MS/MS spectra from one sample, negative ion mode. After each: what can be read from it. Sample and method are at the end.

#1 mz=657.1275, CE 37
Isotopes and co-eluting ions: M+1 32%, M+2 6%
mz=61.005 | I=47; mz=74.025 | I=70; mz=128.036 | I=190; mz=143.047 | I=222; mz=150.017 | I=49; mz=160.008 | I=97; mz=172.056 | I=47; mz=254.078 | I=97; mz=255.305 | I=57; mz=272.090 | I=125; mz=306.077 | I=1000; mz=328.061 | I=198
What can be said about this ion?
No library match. Formula: undetermined. Observed at 21.4 min.

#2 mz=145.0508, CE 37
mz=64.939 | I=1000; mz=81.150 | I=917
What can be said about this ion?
The ion is C6H9O4-. This scan alone may not settle the call. Some main peaks are unassigned, so the spectrum may be mixed. Observed at 21.7 min.

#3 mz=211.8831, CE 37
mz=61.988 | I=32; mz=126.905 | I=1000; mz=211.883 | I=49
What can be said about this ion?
Likely inorganic or metal-containing ion. Observed at 22.1 min.

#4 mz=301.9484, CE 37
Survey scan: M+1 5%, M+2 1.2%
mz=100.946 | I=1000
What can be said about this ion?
Likely inorganic or metal-containing ion. Observed at 22.3 min.

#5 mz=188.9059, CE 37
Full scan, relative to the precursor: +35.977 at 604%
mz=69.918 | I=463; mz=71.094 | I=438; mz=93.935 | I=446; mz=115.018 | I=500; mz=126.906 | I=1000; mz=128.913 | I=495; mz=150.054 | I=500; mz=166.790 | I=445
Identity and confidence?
Likely inorganic or metal-containing ion. Observed at 22.3 min.

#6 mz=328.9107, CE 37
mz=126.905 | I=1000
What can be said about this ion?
Likely inorganic or metal-containing ion. Observed at 22.3 min.

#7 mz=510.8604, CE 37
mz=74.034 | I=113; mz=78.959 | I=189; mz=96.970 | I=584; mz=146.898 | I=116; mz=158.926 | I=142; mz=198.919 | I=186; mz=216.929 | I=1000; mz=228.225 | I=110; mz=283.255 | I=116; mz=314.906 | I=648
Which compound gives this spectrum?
Likely inorganic or metal-containing ion. Observed at 22.3 min.

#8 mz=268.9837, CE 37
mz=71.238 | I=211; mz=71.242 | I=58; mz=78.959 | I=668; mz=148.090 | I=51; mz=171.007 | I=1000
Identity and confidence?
Best ion formula, uncertain: C3H11O10P2-. Observed at 22.4 min.
Peaks:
- m/z 171.007 C3H8O6P- loss of H3PO4
- m/z 78.959 O3P- loss of C3H11O7P

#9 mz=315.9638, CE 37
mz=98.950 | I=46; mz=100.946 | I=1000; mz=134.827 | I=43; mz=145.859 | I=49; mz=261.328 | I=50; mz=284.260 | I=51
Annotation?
Likely inorganic or metal-containing ion. Observed at 22.4 min.

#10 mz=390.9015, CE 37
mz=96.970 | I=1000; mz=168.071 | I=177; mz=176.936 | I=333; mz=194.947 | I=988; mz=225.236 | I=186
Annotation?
Likely inorganic or metal-containing ion. Observed at 22.4 min.

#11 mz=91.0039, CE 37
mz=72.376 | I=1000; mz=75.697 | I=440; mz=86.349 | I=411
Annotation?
The ion is C2H3O4-. This ion alone may not settle the call. Some main peaks are unassigned, so the spectrum may be mixed. Observed at 22.4 min.

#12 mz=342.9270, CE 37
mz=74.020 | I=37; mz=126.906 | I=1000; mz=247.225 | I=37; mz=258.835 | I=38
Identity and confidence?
Likely inorganic or metal-containing ion. Observed at 22.4 min.

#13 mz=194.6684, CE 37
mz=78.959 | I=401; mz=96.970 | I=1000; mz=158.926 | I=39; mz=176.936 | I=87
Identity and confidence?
Likely inorganic or metal-containing ion. The spectrum may be mixed. Observed at 22.4 min.

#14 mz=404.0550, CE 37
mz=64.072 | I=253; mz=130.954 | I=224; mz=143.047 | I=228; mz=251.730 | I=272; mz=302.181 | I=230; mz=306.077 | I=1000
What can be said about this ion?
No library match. Formula: undetermined. Precursor loses H3PO4 to 306.077. Observed at 22.4 min.

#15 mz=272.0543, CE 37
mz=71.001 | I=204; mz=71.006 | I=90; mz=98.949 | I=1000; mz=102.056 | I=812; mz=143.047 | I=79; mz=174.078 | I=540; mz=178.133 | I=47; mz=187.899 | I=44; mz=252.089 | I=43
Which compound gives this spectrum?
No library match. Formula: undetermined. Precursor loses H3PO4 to 174.078. The spectrum may be mixed. Observed at 22.4 min.

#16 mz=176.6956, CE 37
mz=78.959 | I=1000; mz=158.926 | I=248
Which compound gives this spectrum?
Likely inorganic or metal-containing ion. The spectrum may be mixed. Observed at 22.5 min.

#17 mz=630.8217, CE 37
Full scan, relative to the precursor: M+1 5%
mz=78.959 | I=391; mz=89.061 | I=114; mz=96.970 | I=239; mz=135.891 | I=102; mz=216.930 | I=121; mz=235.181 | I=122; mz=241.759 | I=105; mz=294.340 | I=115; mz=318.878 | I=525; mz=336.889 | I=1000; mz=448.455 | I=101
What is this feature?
Likely inorganic or metal-containing ion. Observed at 22.5 min.

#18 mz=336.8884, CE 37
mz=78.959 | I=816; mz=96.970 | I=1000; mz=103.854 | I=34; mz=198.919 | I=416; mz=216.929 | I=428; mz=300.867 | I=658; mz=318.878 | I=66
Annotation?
Likely inorganic or metal-containing ion. Observed at 22.5 min.

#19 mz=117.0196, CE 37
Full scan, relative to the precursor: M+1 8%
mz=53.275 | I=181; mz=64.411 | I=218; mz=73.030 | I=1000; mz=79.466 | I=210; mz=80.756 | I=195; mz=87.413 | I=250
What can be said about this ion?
The ion is C4H5O4-. This scan alone may not settle the call. Observed at 22.5 min.

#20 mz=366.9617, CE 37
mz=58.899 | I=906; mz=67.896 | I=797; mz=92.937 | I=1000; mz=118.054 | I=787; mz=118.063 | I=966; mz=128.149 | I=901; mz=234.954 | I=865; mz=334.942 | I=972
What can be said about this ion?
Likely inorganic or metal-containing ion. Observed at 22.6 min.

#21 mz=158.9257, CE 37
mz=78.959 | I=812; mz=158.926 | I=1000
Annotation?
Likely inorganic or metal-containing ion. Observed at 22.7 min.

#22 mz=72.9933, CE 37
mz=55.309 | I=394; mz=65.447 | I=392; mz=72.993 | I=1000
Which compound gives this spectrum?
The ion is C2HO3-. Possibly formed in the source. Observed at 22.9 min.

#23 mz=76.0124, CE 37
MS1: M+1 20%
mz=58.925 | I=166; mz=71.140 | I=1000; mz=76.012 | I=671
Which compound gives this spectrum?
The ion is C2H3O3-. The selected precursor is its M+1 isotope peak. Observed at 22.9 min.

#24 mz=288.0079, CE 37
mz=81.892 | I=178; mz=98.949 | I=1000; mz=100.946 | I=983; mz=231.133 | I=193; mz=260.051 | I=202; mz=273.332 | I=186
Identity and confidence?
Likely inorganic or metal-containing ion. Observed at 22.9 min.

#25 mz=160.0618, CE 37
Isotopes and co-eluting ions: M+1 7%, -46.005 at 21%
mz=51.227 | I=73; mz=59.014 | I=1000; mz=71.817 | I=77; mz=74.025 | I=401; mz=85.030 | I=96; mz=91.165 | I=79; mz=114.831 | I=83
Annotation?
The ion is C6H10NO4-. Observed at 23.0 min.
Peaks:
- m/z 85.030 C4H5O2- loss of C2H5NO2
- m/z 74.025 C2H4NO2- loss of C4H6O2
- m/z 59.014 C2H3O2- loss of C4H7NO2

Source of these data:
Sample origin: Mus musculus
Mass spectrometer: Thermo Q Exactive Plus Orbitrap
Run details: genotype: GLS2 knockout; material: primary hepatocytes; treatment: 5 mM glutamine resupply after glutamine-free medium; time: 60 min after glutamine; chromatography: Other; HILICpak VT50 2D column (150 mm x 2.0 mm, 5 µm particle size, Shodex, Japan)
Project: GLS2KO vs WT mouse hepatocytes
Repository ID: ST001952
